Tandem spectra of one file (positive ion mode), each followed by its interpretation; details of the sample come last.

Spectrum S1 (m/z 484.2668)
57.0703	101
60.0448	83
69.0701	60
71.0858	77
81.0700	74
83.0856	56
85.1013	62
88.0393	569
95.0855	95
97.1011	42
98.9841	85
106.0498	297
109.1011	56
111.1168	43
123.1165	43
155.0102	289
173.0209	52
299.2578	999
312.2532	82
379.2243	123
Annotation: A weak lead: LPS 15:0, C21H42NO9P, [M+H]+. RT 5.7 min.
Peaks:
57.0703 = C4H9+
60.0448 = C2H6NO+
69.0701 = C5H9+
71.0858 = C5H11+
81.0700 = C6H9+
83.0856 = C6H11+
85.1013 = C6H13+
88.0393 = C3H6NO2+
95.0855 = C7H11+
97.1011 = C7H13+
98.9841 = H4O4P+
106.0498 = C3H8NO3+
109.1011 = C8H13+
111.1168 = C8H15+
155.0102 = C3H8O5P+
173.0209 = C3H10O6P+
299.2578 = C18H35O3+
312.2532 = C18H34NO3+
379.2243 = C18H36O6P+

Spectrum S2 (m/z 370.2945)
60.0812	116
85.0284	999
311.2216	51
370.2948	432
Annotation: Likely formula C21H40NO4 ([M]+, ion C21H40NO4+). RT 5.8 min.
Peaks:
60.0812 = C3H10N+
85.0284 = C4H5O2+
311.2216 = C18H31O4+ (C3H9N lost)
370.2948 = C21H40NO4+ precursor

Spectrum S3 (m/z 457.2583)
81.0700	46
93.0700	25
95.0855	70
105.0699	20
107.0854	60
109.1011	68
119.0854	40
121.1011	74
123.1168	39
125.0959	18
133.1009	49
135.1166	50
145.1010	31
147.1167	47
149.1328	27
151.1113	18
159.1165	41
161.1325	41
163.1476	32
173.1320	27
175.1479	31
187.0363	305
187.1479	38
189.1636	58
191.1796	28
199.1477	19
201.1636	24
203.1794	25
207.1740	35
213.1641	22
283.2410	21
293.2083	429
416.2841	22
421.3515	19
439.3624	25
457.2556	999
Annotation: Ion formula C27H37O6+; adduct and structure open. This ion alone may not settle the call. RT 5.8 min.

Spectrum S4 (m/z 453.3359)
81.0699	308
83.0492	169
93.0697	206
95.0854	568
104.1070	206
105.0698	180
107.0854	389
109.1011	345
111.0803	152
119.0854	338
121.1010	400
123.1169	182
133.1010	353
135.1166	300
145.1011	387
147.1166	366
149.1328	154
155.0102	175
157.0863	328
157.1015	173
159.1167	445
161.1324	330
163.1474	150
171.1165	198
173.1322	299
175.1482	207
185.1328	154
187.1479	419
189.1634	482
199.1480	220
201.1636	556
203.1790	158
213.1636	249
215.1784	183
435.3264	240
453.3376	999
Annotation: [M+H-H2O]+ of C30H46O4; a weak lead is C=C(C)C1CCC2(C(=O)O)CCC3(C)C(CCC4C5(C)CCC(=O)C(C)(C)C5C(O)CC43C)C12 or something close to it. RT 5.8 min.
Ranked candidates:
C=C(C)C1CCC2(C(=O)O)CCC3(C)C(CCC4C5(C)CCC(=O)C(C)(C)C5C(O)CC43C)C12 as [M+H-H2O]+ (0.27)
CC(C)C1C2CC3(CCC4(C)C(=CCC5C6(C)CCC(=O)C(C)(C)C6CCC54C)C13)C(=O)O2 as [M+H]+ (0.04)
none of these (0.69)
Peaks:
81.0699 = C6H9+
83.0492 = C5H7O+
93.0697 = C7H9+
95.0854 = C7H11+
105.0698 = C8H9+
107.0854 = C8H11+
109.1011 = C8H13+
111.0803 = C7H11O+
119.0854 = C9H11+
145.1011 = C11H13+
157.0863 = C8H13O3+
157.1015 = C12H13+
159.1167 = C12H15+
161.1324 = C12H17+
163.1474 = C12H19+
171.1165 = C13H15+
173.1322 = C13H17+
175.1482 = C13H19+
185.1328 = C14H17+
187.1479 = C14H19+
189.1634 = C14H21+
199.1480 = C15H19+
201.1636 = C15H21+
203.1790 = C15H23+
213.1636 = C16H21+
215.1784 = C16H23+
435.3264 = C30H43O2+ (H2O lost)
453.3376 = C30H45O3+ precursor

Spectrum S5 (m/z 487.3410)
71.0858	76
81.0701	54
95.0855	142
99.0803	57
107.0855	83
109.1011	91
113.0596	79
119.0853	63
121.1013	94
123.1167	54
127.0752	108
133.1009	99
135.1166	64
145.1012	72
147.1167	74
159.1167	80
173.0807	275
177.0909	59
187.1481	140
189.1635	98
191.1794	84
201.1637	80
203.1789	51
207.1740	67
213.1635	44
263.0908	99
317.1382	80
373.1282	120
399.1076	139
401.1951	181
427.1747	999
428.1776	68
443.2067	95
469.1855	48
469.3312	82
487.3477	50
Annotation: Tentative composition C30H47O5+. Some main peaks are unassigned, so the spectrum may be mixed. RT 5.8 min.

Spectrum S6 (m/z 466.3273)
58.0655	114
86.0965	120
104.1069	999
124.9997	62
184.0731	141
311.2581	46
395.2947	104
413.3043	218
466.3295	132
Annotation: A weak lead: LPC O-15:1, C23H48NO6P, [M+H]+. RT 5.9 min.
Peaks:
58.0655 = C3H8N+
86.0965 = C5H12N+
104.1069 = C5H14NO+
124.9997 = C2H6O4P+
184.0731 = C5H15NO4P+
311.2581 = C19H35O3+
466.3295 = C23H49NO6P+ precursor

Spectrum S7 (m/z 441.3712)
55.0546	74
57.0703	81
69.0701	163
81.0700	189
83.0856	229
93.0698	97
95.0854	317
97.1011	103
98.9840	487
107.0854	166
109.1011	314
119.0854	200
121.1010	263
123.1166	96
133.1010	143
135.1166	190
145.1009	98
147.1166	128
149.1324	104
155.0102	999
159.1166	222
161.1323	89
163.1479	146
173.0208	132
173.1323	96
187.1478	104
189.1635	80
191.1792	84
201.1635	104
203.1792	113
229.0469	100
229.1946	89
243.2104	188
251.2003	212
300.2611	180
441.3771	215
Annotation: Ion formula C30H49O2+; adduct and structure open. RT 5.9 min.
Peaks:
55.0546 = C4H7+
57.0703 = C4H9+
69.0701 = C5H9+
81.0700 = C6H9+
83.0856 = C6H11+
93.0698 = C7H9+
95.0854 = C7H11+
97.1011 = C7H13+
107.0854 = C8H11+
109.1011 = C8H13+
119.0854 = C9H11+
145.1009 = C11H13+
159.1166 = C12H15+
161.1323 = C12H17+
163.1479 = C12H19+
173.1323 = C13H17+
187.1478 = C14H19+
189.1635 = C14H21+
191.1792 = C14H23+
201.1635 = C15H21+
203.1792 = C15H23+
229.1946 = C17H25+
243.2104 = C18H27+
251.2003 = C16H27O2+
441.3771 = C30H49O2+ precursor

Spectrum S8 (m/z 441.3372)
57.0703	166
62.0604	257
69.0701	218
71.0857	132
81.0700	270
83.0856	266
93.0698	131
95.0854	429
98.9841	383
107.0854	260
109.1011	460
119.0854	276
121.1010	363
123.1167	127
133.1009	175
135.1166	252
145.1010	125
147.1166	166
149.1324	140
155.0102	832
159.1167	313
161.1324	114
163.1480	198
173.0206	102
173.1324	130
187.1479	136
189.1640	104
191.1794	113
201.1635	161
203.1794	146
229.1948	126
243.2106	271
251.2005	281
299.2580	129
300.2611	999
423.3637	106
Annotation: Tentative composition C29H45O3+. A better scan would help confirm this. RT 5.9 min.
Peaks:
57.0703 = C4H9+
69.0701 = C5H9+
71.0857 = C5H11+
81.0700 = C6H9+
83.0856 = C6H11+
93.0698 = C7H9+
95.0854 = C7H11+
107.0854 = C8H11+
109.1011 = C8H13+
119.0854 = C9H11+
145.1010 = C11H13+
159.1167 = C12H15+
161.1324 = C12H17+
163.1480 = C12H19+
173.1324 = C13H17+
187.1479 = C14H19+
189.1640 = C14H21+
191.1794 = C14H23+
201.1635 = C15H21+
203.1794 = C15H23+
229.1948 = C17H25+
243.2106 = C18H27+
251.2005 = C16H27O2+
299.2580 = C18H35O3+

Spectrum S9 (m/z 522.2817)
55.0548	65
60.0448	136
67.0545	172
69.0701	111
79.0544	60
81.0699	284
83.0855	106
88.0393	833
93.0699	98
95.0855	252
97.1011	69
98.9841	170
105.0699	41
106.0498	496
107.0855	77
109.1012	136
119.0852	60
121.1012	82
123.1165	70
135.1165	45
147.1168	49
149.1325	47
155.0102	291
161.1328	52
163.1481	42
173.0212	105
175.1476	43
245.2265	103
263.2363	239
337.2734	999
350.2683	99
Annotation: A weak lead: LPS 18:2, C24H44NO9P, [M+H]+. RT 5.9 min.
Peaks:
55.0548 = C4H7+
60.0448 = C2H6NO+
67.0545 = C5H7+
69.0701 = C5H9+
79.0544 = C6H7+
81.0699 = C6H9+
83.0855 = C6H11+
88.0393 = C3H6NO2+
93.0699 = C7H9+
95.0855 = C7H11+
97.1011 = C7H13+
98.9841 = H4O4P+
105.0699 = C8H9+
106.0498 = C3H8NO3+
107.0855 = C8H11+
109.1012 = C8H13+
119.0852 = C9H11+
155.0102 = C3H8O5P+
161.1328 = C12H17+
163.1481 = C12H19+
173.0212 = C3H10O6P+
175.1476 = C13H19+
245.2265 = C18H29+
263.2363 = C18H31O+
337.2734 = C21H37O3+
350.2683 = C21H36NO3+

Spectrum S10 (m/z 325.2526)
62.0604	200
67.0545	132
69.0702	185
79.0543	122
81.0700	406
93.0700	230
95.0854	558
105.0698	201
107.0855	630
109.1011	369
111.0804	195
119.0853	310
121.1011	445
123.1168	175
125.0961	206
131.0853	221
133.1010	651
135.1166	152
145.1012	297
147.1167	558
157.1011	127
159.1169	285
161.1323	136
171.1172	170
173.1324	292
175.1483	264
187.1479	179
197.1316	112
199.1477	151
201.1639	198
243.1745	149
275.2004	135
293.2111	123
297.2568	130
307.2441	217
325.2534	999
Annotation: Tentative composition C23H33O+. RT 5.9 min.
Peaks:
67.0545 = C5H7+
69.0702 = C5H9+
79.0543 = C6H7+
81.0700 = C6H9+
93.0700 = C7H9+
95.0854 = C7H11+
105.0698 = C8H9+
107.0855 = C8H11+
109.1011 = C8H13+
111.0804 = C7H11O+
119.0853 = C9H11+
125.0961 = C8H13O+
131.0853 = C10H11+
145.1012 = C11H13+
157.1011 = C12H13+
159.1169 = C12H15+
161.1323 = C12H17+
171.1172 = C13H15+
173.1324 = C13H17+
175.1483 = C13H19+
187.1479 = C14H19+
197.1316 = C15H17+
199.1477 = C15H19+
201.1639 = C15H21+
243.1745 = C17H23O+ (C6H10 lost)
297.2568 = C22H33+ (CO lost)
325.2534 = C23H33O+ precursor

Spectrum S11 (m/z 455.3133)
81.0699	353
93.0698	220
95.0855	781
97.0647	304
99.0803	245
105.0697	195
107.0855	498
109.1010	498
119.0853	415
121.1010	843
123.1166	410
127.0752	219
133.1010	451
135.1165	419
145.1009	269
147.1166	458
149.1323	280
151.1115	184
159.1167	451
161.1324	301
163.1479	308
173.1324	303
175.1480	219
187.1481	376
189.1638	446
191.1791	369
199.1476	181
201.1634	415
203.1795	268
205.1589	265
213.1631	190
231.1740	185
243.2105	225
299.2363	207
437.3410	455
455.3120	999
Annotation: Tentative composition C27H44NaO4+. RT 5.9 min.
Peaks:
81.0699 = C6H9+
93.0698 = C7H9+
95.0855 = C7H11+
97.0647 = C6H9O+
99.0803 = C6H11O+
105.0697 = C8H9+
107.0855 = C8H11+
109.1010 = C8H13+
119.0853 = C9H11+
127.0752 = C7H11O2+
145.1009 = C11H13+
151.1115 = C10H15O+
159.1167 = C12H15+
161.1324 = C12H17+
163.1479 = C12H19+
173.1324 = C13H17+
175.1480 = C13H19+
187.1481 = C14H19+
189.1638 = C14H21+
191.1791 = C14H23+
199.1476 = C15H19+
201.1634 = C15H21+
203.1795 = C15H23+
205.1589 = C14H21O+
213.1631 = C16H21+
231.1740 = C16H23O+
243.2105 = C18H27+
299.2363 = C21H31O+
455.3120 = C27H44NaO4+ precursor

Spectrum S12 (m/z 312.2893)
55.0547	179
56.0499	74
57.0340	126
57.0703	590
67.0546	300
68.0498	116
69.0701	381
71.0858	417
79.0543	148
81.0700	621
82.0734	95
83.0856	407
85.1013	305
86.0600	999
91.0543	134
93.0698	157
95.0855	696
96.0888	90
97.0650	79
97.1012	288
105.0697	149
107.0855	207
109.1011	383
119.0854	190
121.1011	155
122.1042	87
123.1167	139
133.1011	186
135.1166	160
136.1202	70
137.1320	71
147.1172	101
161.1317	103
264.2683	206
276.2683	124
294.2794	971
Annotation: A weak lead: SPB 19:2;O2, C19H37NO2, [M+H]+. RT 6.0 min.
Peaks:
55.0547 = C4H7+
56.0499 = C3H6N+
57.0340 = C3H5O+
57.0703 = C4H9+
67.0546 = C5H7+
68.0498 = C4H6N+
69.0701 = C5H9+
71.0858 = C5H11+
79.0543 = C6H7+
81.0700 = C6H9+
83.0856 = C6H11+
85.1013 = C6H13+
86.0600 = C4H8NO+
91.0543 = C7H7+
93.0698 = C7H9+
95.0855 = C7H11+
97.0650 = C6H9O+
97.1012 = C7H13+
105.0697 = C8H9+
107.0855 = C8H11+
109.1011 = C8H13+
119.0854 = C9H11+
137.1320 = C10H17+
161.1317 = C12H17+
264.2683 = C18H34N+ (CH4O2 lost)
276.2683 = C19H34N+ (2 H2O lost)
294.2794 = C19H36NO+ (H2O lost)

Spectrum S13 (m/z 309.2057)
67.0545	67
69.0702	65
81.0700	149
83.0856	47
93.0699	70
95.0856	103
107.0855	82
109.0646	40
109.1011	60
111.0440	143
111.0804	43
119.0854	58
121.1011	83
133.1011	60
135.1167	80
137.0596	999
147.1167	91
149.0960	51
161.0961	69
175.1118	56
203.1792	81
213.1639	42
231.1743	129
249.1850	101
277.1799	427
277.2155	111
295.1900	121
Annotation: Likely formula C18H28O4 ([M+H]+, ion C18H29O4+). RT 6.0 min.
Peaks:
67.0545 = C5H7+
69.0702 = C5H9+
81.0700 = C6H9+
83.0856 = C6H11+
93.0699 = C7H9+
95.0856 = C7H11+
107.0855 = C8H11+
109.0646 = C7H9O+
109.1011 = C8H13+
111.0440 = C6H7O2+
111.0804 = C7H11O+
119.0854 = C9H11+
137.0596 = C8H9O2+
149.0960 = C10H13O+
161.0961 = C11H13O+
175.1118 = C12H15O+
203.1792 = C15H23+
213.1639 = C16H21+ (C2H8O4 lost)
231.1743 = C16H23O+ (C2H6O3 lost)
249.1850 = C16H25O2+ (C2H4O2 lost)
277.1799 = C17H25O3+ (CH4O lost)
295.1900 = C17H27O4+ (CH2 lost)

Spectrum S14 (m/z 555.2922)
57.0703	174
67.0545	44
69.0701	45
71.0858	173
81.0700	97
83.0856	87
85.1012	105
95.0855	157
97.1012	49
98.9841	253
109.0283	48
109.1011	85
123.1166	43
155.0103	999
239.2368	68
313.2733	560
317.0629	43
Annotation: Probably LPI 16:0, C25H49O12P, as [M+H-H2O]+. RT 6.0 min.
Peaks:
57.0703 = C4H9+
67.0545 = C5H7+
69.0701 = C5H9+
71.0858 = C5H11+
81.0700 = C6H9+
83.0856 = C6H11+
85.1012 = C6H13+
95.0855 = C7H11+
97.1012 = C7H13+
98.9841 = H4O4P+
109.0283 = C6H5O2+
109.1011 = C8H13+
155.0103 = C3H8O5P+
239.2368 = C16H31O+
313.2733 = C19H37O3+
317.0629 = C9H18O10P+

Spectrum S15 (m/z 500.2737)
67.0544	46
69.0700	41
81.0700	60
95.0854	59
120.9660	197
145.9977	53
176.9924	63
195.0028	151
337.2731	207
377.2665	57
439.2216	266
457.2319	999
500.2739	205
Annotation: A weak lead: LPE 18:2, C23H44NO7P, [M+Na]+. RT 6.0 min.
Peaks:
67.0544 = C5H7+
69.0700 = C5H9+
81.0700 = C6H9+
95.0854 = C7H11+
145.9977 = C2H6NNaO3P+
176.9924 = C3H7NaO5P+
195.0028 = C3H9NaO6P+
337.2731 = C21H37O3+
377.2665 = C21H38NaO4+
439.2216 = C21H37NaO6P+ (C2H7NO lost)
457.2319 = C21H39NaO7P+ (C2H5N lost)
500.2739 = C23H44NNaO7P+ precursor

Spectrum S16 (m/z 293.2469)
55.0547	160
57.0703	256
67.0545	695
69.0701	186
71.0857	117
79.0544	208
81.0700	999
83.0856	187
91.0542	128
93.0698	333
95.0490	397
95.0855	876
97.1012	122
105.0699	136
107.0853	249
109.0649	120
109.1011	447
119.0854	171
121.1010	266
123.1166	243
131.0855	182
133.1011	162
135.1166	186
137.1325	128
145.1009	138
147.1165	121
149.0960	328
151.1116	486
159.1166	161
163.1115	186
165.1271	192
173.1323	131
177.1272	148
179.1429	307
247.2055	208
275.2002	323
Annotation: A weak lead: FA 18:3 methyl ester, C19H32O2, [M+H]+. RT 6.0 min.
Peaks:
55.0547 = C4H7+
57.0703 = C4H9+
67.0545 = C5H7+
69.0701 = C5H9+
71.0857 = C5H11+
79.0544 = C6H7+
81.0700 = C6H9+
83.0856 = C6H11+
91.0542 = C7H7+
93.0698 = C7H9+
95.0490 = C6H7O+
95.0855 = C7H11+
97.1012 = C7H13+
105.0699 = C8H9+
107.0853 = C8H11+
109.0649 = C7H9O+
109.1011 = C8H13+
119.0854 = C9H11+
131.0855 = C10H11+
137.1325 = C10H17+
145.1009 = C11H13+
149.0960 = C10H13O+
151.1116 = C10H15O+
159.1166 = C12H15+
163.1115 = C11H15O+
165.1271 = C11H17O+
177.1272 = C12H17O+
179.1429 = C12H19O+
247.2055 = C17H27O+ (C2H6O lost)

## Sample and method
Source given for the study: environmental samples
Acquired on: Q Exactive
Sample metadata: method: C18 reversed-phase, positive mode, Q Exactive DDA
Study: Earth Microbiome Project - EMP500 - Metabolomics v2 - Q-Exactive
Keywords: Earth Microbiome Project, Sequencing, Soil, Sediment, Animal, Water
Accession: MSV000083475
